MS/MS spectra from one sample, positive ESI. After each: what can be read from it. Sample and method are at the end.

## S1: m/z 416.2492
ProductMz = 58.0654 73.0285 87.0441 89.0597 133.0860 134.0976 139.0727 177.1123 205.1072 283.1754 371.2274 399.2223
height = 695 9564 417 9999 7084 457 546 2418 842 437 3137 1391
ann = - [C3H5O2+] [C4H7O2+] [C4H9O2+] [C6H13O3+] - - [C8H17O4+] [C9H17O5+] [C12H27O7+ loss of C5H11NO3] [C16H35O9+ loss of CH3NO] [C17H35O10+ loss of NH3]
-> C17H38NO10+; most likely C17H34O10 as [M+NH4]+. No structure assigned. Class: Carboxylic acids and derivatives. Confidence 0.87. tR 184 s.
Possible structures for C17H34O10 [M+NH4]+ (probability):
- O=COCCOCCOCCOCCOCCOCCOCCOCCO (in silico) 0.21
- other 0.79

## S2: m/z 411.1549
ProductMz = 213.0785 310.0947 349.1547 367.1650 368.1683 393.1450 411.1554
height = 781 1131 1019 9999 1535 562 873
ann = - [C17H14N2O4+•] [C21H21N2O3+ loss of CH2O3] [C21H23N2O4+ loss of CO2] - [C22H21N2O5+ loss of H2O] [precursor]
-> C22H23N2O6+; most likely C22H22N2O6 as [M+H]+. No structure assigned. Confidence 0.76. tR 185 s.

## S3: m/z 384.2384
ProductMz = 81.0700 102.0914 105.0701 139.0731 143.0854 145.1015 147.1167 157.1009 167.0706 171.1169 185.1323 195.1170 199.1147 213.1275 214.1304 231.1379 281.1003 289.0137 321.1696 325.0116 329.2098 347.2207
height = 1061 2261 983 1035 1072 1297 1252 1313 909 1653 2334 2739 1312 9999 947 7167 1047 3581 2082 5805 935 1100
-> By mass alone: 171.1169 C13H15+, 167.0706 C9H11O3+, 157.1009 C12H13+, 147.1167 C11H15+, 145.1015 C11H13+, 143.0854 C11H11+, 105.0701 C8H9+, 102.0914 C5H12NO+, 81.0700 C6H9+. No formula scored well. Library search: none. tR 186 s.

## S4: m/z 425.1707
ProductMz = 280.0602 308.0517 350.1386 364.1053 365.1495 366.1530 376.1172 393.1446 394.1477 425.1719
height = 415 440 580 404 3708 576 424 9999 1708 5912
ann = [C16H10NO4+ loss of C7H15NO2] - [C21H20NO4+ loss of C2H5NO2] - [C21H21N2O4+ loss of C2H4O2] - [C22H18NO5+ loss of CH7NO] [C22H21N2O5+ loss of CH4O] - [precursor]
-> C23H25N2O6+; most likely C23H24N2O6 as [M+H]+. No structure assigned. Confidence 0.86. tR 187 s.

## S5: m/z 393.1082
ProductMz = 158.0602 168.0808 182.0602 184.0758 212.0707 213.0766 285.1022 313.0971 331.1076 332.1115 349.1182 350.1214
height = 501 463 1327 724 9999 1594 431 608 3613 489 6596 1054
ann = [C10H8NO+] [C12H10N+] [C12H8NO+] [C12H10NO+] [C13H10NO2+ loss of C8H7NO4] - [C19H13N2O+ loss of C2H4O5] [C20H13N2O2+ loss of CH4O4] [C20H15N2O3+ loss of CH2O3] - [C20H17N2O4+ loss of CO2] -
-> Tentative composition C21H17N2O6+. Confidence 0.59. tR 188 s.

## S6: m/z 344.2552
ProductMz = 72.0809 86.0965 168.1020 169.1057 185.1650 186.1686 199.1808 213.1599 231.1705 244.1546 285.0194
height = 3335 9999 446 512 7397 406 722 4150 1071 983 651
ann = [C4H10N+] [C5H12N+] [C9H14NO2+ loss of C8H20N2O2] - [C10H21N2O+ loss of C7H13NO3] - [C11H23N2O+ loss of C6H11NO3] [C11H21N2O2+ loss of C6H13NO2] [C11H23N2O3+ loss of C6H11NO] [C12H22NO4+ loss of C5H12N2] -
-> [M+H]+ of C17H33N3O4; a weak lead is Val-Leu-Ile, CCC(C)C(NC(=O)C(CC(C)C)NC(=O)C(N)C(C)C)C(=O)O or something close to it. Class: Polypeptides. Confidence 0.51. tR 188 s.
Possible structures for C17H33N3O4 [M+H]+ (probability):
- Val-Ile-Ile, CCC(C)C(NC(=O)C(NC(=O)C(N)C(C)C)C(C)CC)C(=O)O 0.06
- Val-Ile-Leu, CCC(C)C(NC(=O)C(N)C(C)C)C(=O)NC(CC(C)C)C(=O)O 0.04
- Val-Leu-Ile, CCC(C)C(NC(=O)C(CC(C)C)NC(=O)C(N)C(C)C)C(=O)O 0.03
- other 0.87

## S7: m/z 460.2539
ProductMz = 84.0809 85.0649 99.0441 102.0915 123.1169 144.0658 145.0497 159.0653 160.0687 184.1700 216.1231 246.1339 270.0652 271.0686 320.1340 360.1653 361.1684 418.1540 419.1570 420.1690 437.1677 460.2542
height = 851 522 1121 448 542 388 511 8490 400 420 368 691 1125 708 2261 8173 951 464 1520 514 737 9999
ann = [C5H10N+] [C5H9O+] [C5H7O2+] [C5H12NO+] [C9H15+] [C6H10NO3+] [C6H9O4+] [C7H11O4+] - [C11H22NO+] [C10H18NO4+] [C11H20NO5+] - - [C13H22NO8+ loss of C9H16O] [C16H26NO8+ loss of C6H12O] - - - - - [precursor]
-> C22H38NO9+; most likely C22H37NO9 as [M+H]+. No structure assigned. Confidence 0.78. tR 188 s.
Possible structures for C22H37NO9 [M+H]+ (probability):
- COC(=O)CCC(=O)OCCOC(=O)CCC(=O)OCCN1C(C)(C)CC(O)CC1(C)C (in silico) 0.18
- other 0.82

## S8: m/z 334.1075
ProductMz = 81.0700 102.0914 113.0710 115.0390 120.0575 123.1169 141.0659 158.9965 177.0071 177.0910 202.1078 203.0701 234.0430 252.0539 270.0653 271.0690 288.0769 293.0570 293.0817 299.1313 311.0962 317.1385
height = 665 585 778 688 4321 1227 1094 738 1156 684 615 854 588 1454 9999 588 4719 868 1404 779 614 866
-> By mass alone: 141.0659 C6H9N2O2+, 123.1169 C9H15+, 115.0390 C5H7O3+, 113.0710 C5H9N2O+, 102.0914 C5H12NO+, 81.0700 C6H9+. No formula scored well. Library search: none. tR 189 s.

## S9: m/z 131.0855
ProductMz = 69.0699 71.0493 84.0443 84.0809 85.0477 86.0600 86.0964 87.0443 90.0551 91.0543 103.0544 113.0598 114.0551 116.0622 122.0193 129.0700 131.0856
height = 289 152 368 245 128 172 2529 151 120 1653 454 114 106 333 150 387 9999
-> Neutral losses: C2H4 to 103.0544. By mass alone: 129.0700 C10H9+, 103.0544 C8H7+, 91.0543 C7H7+. No formula scored well. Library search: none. tR 190 s.

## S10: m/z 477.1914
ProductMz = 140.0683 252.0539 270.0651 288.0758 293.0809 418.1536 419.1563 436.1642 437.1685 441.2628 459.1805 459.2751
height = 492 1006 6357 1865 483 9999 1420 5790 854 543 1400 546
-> Neutral losses: H2O to 459.1805. No formula scored well. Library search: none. tR 190 s.

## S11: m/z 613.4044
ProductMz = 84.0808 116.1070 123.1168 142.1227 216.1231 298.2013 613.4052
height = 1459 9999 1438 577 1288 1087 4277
ann = [C5H10N+] [C6H14NO+] [C9H15+] [C8H16NO+] [C10H18NO4+] [C16H28NO4+] [precursor]
-> C32H57N2O9+; most likely C32H56N2O9 as [M+H]+. No structure assigned. Confidence 0.78. tR 190 s.

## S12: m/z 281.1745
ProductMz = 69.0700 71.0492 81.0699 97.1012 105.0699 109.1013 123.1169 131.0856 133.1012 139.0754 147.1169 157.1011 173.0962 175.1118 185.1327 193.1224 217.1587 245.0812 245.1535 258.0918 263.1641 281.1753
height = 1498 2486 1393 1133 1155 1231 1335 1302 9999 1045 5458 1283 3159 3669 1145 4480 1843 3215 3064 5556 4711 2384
ann = [C5H9+] [C4H7O+] [C6H9+] [C7H13+ loss of C9H12O4] [C8H9+ loss of C8H16O4] [C8H13+ loss of C8H12O4] [C9H15+ loss of C7H10O4] [C10H11+ loss of C6H14O4] [C10H13+ loss of C6H12O4] [C8H11O2+ loss of C8H14O2] [C11H15+ loss of C5H10O4] - - [C12H15O+ loss of C4H10O3] [C14H17+ loss of C2H8O4] [C12H17O2+ loss of C4H8O2] [C15H21O+ loss of CH2O2 + H2O] - [C16H21O2+ loss of 2 H2O] - [C16H23O3+ loss of H2O] [precursor]
-> C16H25O4+; most likely C16H24O4 as [M+H]+. No structure assigned. Confidence 0.75. tR 191 s.
Possible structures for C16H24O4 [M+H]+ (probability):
- CC1CCCC=CC2CC(O)CC2C(O)C=CC(=O)O1 0.12
- other 0.88

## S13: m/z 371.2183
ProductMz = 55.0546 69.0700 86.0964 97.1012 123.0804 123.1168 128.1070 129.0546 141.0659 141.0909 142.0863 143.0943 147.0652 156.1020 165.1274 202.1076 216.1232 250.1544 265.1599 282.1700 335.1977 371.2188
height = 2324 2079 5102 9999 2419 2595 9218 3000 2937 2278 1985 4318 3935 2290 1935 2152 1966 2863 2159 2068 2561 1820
ann = [C4H7+] [C5H9+] [C5H12N+] [C7H13+] [C8H11O+] [C9H15+] [C7H14NO+] [C6H9O3+] [C6H9N2O2+] [C8H13O2+] [C7H12NO2+] - [C6H11O4+] [C8H14NO2+] [C11H17O+] [C9H16NO4+ loss of C9H15NO2] [C10H18NO4+ loss of C8H13NO2] - - [C15H24NO4+ loss of C3H7NO2] [C18H27N2O4+ loss of 2 H2O] [precursor]
-> Tentative composition C18H31N2O6+. Another ion of the same compound would help confirm this. Confidence 0.82. tR 191 s.

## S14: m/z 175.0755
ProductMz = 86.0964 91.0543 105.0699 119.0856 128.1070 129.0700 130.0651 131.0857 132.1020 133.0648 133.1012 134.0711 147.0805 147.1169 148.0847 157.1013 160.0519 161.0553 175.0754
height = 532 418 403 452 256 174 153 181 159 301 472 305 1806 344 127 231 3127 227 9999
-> Neutral losses: CO to 147.0805. By mass alone: 134.0711 C7H8N3+, 131.0857 C10H11+, 129.0700 C10H9+, 128.1070 C7H14NO+, 119.0856 C9H11+, 105.0699 C8H9+, 91.0543 C7H7+, 86.0964 C5H12N+. No formula scored well. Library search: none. tR 192 s.

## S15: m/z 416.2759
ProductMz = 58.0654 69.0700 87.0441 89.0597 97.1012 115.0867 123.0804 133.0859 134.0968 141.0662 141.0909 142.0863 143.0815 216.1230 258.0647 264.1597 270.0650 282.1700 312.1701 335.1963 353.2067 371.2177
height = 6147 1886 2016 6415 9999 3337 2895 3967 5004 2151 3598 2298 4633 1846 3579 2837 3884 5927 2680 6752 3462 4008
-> Neutral losses: C2H7N to 371.2177. By mass alone: 143.0815 C6H11N2O2+, 142.0863 C7H12NO2+, 141.0909 C8H13O2+, 141.0662 C6H9N2O2+, 134.0968 C9H12N+, 133.0859 C6H13O3+, 123.0804 C8H11O+, 115.0867 C5H11N2O+, 97.1012 C7H13+, 89.0597 C4H9O2+, 87.0441 C4H7O2+, 69.0700 C5H9+, 58.0654 C3H8N+. Candidate ion formulas, none certain: C20H38N3O6+ 0.35. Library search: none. tR 192 s.

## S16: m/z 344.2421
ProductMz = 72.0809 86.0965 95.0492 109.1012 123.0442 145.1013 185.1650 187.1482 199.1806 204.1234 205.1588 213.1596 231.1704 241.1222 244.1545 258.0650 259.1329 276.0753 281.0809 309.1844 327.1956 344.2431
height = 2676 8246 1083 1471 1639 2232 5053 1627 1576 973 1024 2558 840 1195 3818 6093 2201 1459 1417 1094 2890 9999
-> Tentative composition C18H34NO5+. A better scan would help confirm this. tR 192 s.

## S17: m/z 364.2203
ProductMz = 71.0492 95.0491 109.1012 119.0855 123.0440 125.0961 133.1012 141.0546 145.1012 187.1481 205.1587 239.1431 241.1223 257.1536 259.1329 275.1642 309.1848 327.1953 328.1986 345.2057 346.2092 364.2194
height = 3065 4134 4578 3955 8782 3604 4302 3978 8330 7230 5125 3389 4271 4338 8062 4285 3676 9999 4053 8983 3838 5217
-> Tentative composition C21H31O5+. What was isolated is the M+1 isotope of that ion. Confidence 0.57. tR 193 s.

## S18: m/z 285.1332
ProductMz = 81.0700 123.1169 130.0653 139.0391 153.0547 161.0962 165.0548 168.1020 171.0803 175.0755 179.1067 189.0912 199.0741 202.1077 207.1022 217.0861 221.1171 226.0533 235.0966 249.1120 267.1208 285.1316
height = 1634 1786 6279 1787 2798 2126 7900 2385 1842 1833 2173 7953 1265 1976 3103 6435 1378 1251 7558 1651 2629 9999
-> Neutral losses: 2 H2O to 249.1120, CH2O2 + H2O to 221.1171. By mass alone: 153.0547 C8H9O3+, 139.0391 C7H7O3+, 130.0653 C9H8N+, 123.1169 C9H15+, 81.0700 C6H9+. No formula scored well. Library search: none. tR 194 s.

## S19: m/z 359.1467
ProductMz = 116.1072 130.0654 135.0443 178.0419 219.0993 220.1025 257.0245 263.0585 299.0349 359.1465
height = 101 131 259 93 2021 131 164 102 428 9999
ann = - - [C8H7O2+] - [C11H16NaO3+ loss of C7H8O3] - - - - [precursor]
-> C18H24NaO6+; most likely C18H24O6 as [M+Na]+. No structure assigned. Confidence 0.86. tR 194 s.

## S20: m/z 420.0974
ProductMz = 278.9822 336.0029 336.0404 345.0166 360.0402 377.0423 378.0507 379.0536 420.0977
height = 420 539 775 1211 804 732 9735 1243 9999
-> Likely iron adduct ion: FeC18H24N2O6+. Confidence 0.83. tR 195 s.

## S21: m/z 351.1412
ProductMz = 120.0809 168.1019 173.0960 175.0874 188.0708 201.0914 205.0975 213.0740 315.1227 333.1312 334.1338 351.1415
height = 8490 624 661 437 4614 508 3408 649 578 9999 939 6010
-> Likely calcium adduct ion: CaC16H27N2O2S+. Confidence 0.51. tR 196 s.

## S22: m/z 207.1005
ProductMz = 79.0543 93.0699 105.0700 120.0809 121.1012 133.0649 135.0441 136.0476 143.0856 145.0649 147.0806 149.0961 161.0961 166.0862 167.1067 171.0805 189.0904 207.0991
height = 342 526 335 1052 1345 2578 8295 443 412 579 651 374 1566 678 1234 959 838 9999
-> Neutral losses: H2O to 189.0904, 2 H2O to 171.0805, CH2O2 to 161.0961. By mass alone: 93.0699 C7H9+. No formula scored well. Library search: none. tR 196 s.

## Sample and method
Organism or sample type: Alternaria
MS platform: Q Exactive
Sample: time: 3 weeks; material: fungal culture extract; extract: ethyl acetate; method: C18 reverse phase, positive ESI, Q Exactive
Title: Chemical and Genetic Fungal Diversity
MassIVE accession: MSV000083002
